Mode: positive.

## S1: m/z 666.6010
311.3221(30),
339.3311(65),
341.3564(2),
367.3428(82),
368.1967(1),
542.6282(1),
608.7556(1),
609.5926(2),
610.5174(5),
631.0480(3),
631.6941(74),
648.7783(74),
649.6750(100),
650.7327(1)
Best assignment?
Ion formula probably C41H80NO5+. A better scan would help confirm this. Much of the strong signal is not assigned to this ion. tR 63.6 min.

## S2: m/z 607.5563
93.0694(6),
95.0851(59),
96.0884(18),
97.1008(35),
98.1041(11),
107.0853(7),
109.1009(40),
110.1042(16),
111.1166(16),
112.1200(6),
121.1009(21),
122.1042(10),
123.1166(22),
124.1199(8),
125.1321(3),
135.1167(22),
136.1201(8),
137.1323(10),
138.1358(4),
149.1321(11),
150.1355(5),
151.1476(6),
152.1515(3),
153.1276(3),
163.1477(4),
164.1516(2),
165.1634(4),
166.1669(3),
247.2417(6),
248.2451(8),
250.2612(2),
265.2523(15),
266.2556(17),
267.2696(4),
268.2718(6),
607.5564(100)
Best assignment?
Ion formula probably C39H73O4+. tR 63.6 min.

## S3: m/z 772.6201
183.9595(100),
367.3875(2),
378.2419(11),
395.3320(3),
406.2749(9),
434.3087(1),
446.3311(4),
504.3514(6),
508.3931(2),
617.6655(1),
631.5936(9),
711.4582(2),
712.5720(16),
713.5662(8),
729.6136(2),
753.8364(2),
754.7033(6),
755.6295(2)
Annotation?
Ion formula probably C44H87NO7P+. Much of the strong signal is not assigned to this ion. tR 63.7 min.

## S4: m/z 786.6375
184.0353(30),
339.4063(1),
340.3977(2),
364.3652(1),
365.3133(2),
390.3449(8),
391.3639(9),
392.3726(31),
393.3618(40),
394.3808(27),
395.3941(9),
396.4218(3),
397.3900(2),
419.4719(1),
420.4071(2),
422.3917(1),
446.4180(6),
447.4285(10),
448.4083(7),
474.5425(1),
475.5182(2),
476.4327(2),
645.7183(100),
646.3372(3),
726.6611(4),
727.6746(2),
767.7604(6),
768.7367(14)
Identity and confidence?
The ion is C45H89NO7P+. A better scan would help confirm this. Much of the strong signal is not assigned to this ion. tR 63.7 min.

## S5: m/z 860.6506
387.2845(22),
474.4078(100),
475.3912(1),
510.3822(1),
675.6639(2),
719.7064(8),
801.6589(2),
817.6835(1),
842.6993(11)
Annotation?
Ion formula probably C51H91NO7P+. tR 63.8 min.

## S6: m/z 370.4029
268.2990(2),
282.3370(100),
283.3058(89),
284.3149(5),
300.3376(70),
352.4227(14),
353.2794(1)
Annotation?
The ion is C24H52NO+. A better scan would help confirm this. tR 63.8 min.

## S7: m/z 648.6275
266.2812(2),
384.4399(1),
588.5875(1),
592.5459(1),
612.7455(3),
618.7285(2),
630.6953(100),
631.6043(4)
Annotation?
The ion is C42H82NO3+. A better scan would help confirm this. Much of the strong signal is not assigned to this ion. tR 63.9 min.

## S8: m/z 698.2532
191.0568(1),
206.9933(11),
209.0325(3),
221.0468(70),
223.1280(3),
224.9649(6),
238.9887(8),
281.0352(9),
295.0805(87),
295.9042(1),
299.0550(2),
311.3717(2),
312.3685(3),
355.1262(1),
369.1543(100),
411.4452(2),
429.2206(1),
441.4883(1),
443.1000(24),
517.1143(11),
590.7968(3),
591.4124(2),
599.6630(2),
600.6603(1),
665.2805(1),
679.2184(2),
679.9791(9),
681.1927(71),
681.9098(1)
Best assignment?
Reads as siloxane background ion. A better scan would help confirm this. tR 63.9 min.

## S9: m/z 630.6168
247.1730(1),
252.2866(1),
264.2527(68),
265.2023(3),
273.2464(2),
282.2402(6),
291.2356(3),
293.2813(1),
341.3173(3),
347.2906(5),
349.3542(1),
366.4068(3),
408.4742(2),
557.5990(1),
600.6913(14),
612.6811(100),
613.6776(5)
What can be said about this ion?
The ion is C42H80NO2+. A better scan would help confirm this. Much of the strong signal is not assigned to this ion. tR 63.9 min.

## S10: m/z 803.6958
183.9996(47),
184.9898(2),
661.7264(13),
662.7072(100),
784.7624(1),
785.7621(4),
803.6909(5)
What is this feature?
Ion formula probably C46H96N2O6P+. A better scan would help confirm this. tR 64.0 min.

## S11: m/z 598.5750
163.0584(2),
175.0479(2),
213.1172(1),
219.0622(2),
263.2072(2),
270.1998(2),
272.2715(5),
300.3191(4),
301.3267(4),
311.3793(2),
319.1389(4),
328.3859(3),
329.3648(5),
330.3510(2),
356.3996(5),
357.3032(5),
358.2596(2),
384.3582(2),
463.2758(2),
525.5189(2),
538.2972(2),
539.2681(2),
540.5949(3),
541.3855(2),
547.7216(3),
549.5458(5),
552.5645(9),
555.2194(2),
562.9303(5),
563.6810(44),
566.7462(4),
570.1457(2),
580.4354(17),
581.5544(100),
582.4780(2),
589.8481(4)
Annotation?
Ion formula probably C37H76NO4+. tR 64.0 min.

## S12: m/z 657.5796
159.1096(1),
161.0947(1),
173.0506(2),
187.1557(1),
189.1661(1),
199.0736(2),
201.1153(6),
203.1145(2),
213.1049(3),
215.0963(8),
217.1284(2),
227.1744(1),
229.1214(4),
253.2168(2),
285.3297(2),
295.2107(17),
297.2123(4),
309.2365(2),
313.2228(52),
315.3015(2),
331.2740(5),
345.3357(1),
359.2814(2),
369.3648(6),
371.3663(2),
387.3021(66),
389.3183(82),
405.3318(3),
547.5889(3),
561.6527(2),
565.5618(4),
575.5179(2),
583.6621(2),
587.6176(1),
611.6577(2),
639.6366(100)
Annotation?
The ion is C43H77O4+. A better scan would help confirm this. Much of the strong signal is not assigned to this ion. tR 64.0 min.

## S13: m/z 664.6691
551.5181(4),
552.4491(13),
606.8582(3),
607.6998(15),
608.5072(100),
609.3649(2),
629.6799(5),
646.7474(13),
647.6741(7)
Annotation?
Reads as inorganic or metal-containing ion. tR 64.2 min.

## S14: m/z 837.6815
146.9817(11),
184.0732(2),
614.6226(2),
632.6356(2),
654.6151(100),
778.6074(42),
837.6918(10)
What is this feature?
Probably SM 42:1;O2, C47H95N2O6P, as [M+Na]+. tR 64.2 min.
Peak formulas, by exact mass: 146.9817 C2H5NaO4P+; 778.6074 C44H86NNaO6P+

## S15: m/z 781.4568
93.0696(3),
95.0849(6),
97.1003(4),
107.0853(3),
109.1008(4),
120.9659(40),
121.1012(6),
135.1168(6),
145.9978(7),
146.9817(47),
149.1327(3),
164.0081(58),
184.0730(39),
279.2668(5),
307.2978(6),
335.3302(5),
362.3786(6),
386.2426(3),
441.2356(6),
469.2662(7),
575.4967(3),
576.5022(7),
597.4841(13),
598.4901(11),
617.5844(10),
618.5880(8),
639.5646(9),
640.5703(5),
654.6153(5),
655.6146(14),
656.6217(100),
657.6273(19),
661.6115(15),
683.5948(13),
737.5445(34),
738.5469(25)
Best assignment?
By mass alone: 135.1168 C10H15+, 121.1012 C9H13+, 95.0849 C7H11+. tR 64.3 min.

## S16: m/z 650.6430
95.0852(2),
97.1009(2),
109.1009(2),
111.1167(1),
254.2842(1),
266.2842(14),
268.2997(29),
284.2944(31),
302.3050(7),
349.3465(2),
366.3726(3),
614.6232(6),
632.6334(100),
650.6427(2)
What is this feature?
Tentatively the lipid Cer 42:1;O2 (C42H83NO3, [M+H]+). tR 64.4 min.
Peak formulas, by exact mass: 266.2842 C18H36N+; 268.2997 C18H38N+; 284.2944 C18H38NO+; 302.3050 C18H40NO2+; 614.6232 C42H80NO+; 632.6334 C42H82NO2+; 650.6427 C42H84NO3+ (precursor)

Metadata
Source: Homo sapiens
Mass spectrometer: LTQ Orbitrap Velos
Study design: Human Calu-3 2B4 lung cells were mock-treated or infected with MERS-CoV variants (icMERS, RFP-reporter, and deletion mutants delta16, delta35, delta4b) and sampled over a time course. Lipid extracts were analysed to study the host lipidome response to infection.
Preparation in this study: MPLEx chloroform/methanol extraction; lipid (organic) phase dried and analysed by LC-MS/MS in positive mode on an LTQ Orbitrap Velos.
Sample metadata: method: lipidomics, positive mode; material: Calu-3 2B4 cells; time: 0 hours; treatment: icMERS-CoV infection
Data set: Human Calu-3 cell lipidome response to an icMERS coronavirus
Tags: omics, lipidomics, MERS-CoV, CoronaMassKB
